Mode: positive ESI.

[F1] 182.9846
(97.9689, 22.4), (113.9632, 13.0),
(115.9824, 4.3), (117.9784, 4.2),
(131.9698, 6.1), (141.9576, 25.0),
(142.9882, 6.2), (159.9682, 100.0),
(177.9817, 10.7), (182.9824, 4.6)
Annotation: Reads as inorganic or metal-containing ion. Retention time: 37 s.

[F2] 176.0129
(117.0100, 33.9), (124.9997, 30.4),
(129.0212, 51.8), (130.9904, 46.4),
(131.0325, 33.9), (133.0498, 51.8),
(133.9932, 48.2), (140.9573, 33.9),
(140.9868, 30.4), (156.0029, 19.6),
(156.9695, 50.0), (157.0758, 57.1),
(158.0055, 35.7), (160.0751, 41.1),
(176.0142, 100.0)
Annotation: Best ion formula, uncertain: C12H2NO+. May be an in-source fragment. Retention time: 37 s.

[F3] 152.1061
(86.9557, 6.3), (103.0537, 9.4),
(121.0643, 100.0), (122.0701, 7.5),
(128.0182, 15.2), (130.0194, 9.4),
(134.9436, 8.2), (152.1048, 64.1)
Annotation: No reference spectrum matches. Ranked ion formulas (unconfirmed): C9H14NO+ 0.25. Losses from the precursor: CH5N to 121.0643. Retention time: 38 s.

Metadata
Organism: Citrus sinensis
Mass spectrometer: maXis 4G
Preparation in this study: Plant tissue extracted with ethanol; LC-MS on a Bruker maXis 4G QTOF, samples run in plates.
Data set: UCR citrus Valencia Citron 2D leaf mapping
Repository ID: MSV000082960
